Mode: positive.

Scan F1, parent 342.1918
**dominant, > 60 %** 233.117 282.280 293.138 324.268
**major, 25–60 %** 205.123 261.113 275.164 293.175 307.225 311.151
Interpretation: Unknown. It comes off at 9.7 min.

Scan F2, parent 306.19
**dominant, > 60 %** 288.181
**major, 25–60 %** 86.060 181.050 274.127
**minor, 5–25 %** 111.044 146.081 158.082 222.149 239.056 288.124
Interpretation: Low-mass fragments fit 146.081 C6H12NO3+, 86.060 C4H8NO+. It comes off at 3.5 min.

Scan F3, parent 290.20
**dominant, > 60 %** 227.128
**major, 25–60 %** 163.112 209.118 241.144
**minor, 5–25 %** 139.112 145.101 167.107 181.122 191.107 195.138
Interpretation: Low-mass fragments fit 139.112 C9H15O+. It comes off at 8.7 min.

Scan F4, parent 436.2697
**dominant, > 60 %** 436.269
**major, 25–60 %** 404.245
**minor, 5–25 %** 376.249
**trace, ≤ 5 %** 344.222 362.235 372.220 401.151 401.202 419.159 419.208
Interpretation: No confident match or formula. It comes off at 7.6 min.

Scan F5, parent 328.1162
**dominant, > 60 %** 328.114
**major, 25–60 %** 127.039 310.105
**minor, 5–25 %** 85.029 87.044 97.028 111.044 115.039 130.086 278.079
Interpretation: Low-mass fragments fit 130.086 C6H12NO2+, 127.039 C6H7O3+, 115.039 C5H7O3+, 111.044 C6H7O2+, 97.028 C5H5O2+, 87.044 C4H7O2+, 85.029 C4H5O2+. It comes off at 1.9 min.

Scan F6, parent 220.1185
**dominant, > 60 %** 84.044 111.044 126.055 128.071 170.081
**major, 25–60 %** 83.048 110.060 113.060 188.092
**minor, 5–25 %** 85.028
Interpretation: Low-mass fragments fit 128.071 C6H10NO2+, 113.060 C6H9O2+. It comes off at 0.7 min.

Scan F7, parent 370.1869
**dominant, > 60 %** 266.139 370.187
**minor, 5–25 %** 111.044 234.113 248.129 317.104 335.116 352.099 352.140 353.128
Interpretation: Low-mass fragments fit 111.044 C6H7O2+. It comes off at 2.9 min.

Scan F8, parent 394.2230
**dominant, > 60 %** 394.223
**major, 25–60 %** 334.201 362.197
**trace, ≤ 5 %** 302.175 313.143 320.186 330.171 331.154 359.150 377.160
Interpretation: Not annotated. It comes off at 6.0 min.

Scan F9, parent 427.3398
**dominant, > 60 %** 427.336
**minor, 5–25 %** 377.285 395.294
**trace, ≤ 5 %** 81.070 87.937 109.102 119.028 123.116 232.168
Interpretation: Low-mass fragments fit 109.102 C8H13+, 81.070 C6H9+. It comes off at 11.6 min.

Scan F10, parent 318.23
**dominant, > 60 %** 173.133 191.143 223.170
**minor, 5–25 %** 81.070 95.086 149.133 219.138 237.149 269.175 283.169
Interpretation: Low-mass fragments fit 95.086 C7H11+, 81.070 C6H9+. It comes off at 9.7 min.

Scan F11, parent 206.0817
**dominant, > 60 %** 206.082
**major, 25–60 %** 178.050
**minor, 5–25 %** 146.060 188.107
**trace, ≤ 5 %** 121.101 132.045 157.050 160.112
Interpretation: Unknown. It comes off at 2.6 min.

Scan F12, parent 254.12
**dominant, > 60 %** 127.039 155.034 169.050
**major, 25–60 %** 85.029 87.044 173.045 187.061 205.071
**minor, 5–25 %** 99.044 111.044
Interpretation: Low-mass fragments fit 111.044 C6H7O2+, 99.044 C5H7O2+, 87.044 C4H7O2+, 85.029 C4H5O2+. It comes off at 1.3 min.

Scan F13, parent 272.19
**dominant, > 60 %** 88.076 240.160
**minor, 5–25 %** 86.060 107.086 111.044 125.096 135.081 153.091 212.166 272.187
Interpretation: Low-mass fragments fit 107.086 C8H11+. It comes off at 7.0 min.

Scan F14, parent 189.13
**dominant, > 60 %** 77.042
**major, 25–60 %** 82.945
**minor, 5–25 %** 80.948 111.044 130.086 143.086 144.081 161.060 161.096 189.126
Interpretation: Unknown. It comes off at 0.6 min.

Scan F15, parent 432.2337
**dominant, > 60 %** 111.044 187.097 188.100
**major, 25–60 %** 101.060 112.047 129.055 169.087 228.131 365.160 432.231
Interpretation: Low-mass fragments fit 129.055 C6H9O3+, 111.044 C6H7O2+, 101.060 C5H9O2+. It comes off at 7.2 min.

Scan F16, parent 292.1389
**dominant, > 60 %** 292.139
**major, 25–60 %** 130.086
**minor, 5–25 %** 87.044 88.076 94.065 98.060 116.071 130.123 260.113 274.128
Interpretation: Low-mass fragments fit 130.123 C7H16NO+, 130.086 C6H12NO2+, 116.071 C5H10NO2+, 98.060 C5H8NO+, 94.065 C6H8N+, 88.076 C4H10NO+, 87.044 C4H7O2+. It comes off at 0.8 min.

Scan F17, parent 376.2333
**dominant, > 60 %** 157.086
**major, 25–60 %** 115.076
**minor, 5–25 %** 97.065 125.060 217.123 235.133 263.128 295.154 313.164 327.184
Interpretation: Low-mass fragments fit 157.086 C8H13O3+, 125.060 C7H9O2+, 115.076 C6H11O2+, 97.065 C6H9O+. It comes off at 9.5 min.

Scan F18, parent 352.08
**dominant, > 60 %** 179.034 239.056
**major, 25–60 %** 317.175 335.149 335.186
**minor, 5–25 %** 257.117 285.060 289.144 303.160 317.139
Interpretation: No annotation. It comes off at 8.0 min.

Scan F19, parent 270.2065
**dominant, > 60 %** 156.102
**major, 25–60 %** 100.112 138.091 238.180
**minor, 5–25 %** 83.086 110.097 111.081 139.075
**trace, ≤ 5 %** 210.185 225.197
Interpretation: Low-mass fragments fit 156.102 C8H14NO2+, 139.075 C8H11O2+, 138.091 C8H12NO+, 111.081 C7H11O+, 110.097 C7H12N+, 100.112 C6H14N+, 83.086 C6H11+. It comes off at 8.5 min.

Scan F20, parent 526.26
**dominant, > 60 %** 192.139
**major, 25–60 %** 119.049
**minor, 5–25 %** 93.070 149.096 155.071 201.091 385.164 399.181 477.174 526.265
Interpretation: Low-mass fragments fit 155.071 C8H11O3+, 149.096 C10H13O+, 93.070 C7H9+. It comes off at 7.8 min.

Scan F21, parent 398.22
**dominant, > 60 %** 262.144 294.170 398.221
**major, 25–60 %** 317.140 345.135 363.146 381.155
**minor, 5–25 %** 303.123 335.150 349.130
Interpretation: Unknown. It comes off at 5.1 min.

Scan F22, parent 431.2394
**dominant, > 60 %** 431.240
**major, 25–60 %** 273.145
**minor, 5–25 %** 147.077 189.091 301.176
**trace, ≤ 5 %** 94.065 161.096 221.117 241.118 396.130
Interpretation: Low-mass fragments fit 147.077 C5H11N2O3+, 94.065 C6H8N+. It comes off at 4.9 min.

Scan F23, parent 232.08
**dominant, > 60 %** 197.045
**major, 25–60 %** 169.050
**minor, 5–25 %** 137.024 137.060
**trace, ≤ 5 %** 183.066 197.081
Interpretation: Low-mass fragments fit 169.050 C8H9O4+. It comes off at 4.3 min.

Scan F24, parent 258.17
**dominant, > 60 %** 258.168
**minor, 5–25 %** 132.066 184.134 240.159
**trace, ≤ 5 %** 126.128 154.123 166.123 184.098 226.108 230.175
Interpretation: Low-mass fragments fit 166.123 C10H16NO+, 154.123 C9H16NO+, 132.066 C5H10NO3+, 126.128 C8H16N+. It comes off at 4.7 min.

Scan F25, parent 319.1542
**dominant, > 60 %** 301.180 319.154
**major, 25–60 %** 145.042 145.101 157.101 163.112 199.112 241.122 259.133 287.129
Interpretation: Low-mass fragments fit 163.112 C11H15O+, 157.101 C12H13+, 145.101 C11H13+. It comes off at 8.3 min.

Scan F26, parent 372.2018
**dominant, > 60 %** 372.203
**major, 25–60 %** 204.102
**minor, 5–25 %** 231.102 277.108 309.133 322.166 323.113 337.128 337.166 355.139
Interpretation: Not annotated. It comes off at 6.2 min.

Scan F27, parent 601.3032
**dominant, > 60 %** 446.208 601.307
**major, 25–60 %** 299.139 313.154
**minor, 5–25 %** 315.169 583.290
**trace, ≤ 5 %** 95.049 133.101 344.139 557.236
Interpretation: No annotation. It comes off at 9.4 min.

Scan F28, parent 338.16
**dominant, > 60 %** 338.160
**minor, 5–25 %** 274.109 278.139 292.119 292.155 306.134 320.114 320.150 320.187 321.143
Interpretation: No annotation. It comes off at 3.4 min.

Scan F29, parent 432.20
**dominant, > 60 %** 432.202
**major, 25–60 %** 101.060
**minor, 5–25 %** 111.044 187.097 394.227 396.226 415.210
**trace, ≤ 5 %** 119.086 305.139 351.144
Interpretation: Low-mass fragments fit 119.086 C9H11+, 111.044 C6H7O2+, 101.060 C5H9O2+. It comes off at 9.1 min.

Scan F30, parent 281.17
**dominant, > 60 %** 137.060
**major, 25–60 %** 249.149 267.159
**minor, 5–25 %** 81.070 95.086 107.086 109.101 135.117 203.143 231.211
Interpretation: Low-mass fragments fit 135.117 C10H15+, 109.101 C8H13+, 107.086 C8H11+, 95.086 C7H11+, 81.070 C6H9+. It comes off at 10.2 min.

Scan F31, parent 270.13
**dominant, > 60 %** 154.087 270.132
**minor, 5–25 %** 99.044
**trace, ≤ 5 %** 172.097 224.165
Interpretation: Low-mass fragments fit 99.044 C5H7O2+. It comes off at 3.9 min.

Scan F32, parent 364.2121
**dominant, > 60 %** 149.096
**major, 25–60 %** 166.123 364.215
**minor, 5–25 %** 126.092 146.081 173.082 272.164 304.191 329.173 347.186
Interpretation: Low-mass fragments fit 166.123 C10H16NO+, 149.096 C10H13O+, 146.081 C6H12NO3+, 126.092 C7H12NO+. It comes off at 8.6 min.

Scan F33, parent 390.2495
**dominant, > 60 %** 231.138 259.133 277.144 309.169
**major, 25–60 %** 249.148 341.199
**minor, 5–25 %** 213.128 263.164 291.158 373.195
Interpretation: No confident match or formula. It comes off at 9.5 min.

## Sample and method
Source given for the study: environmental samples
Mass spectrometer: Q Exactive
Setting: coral reef, Moorea
Material: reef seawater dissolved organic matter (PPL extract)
Extract: solid-phase extraction (PPL)
Title: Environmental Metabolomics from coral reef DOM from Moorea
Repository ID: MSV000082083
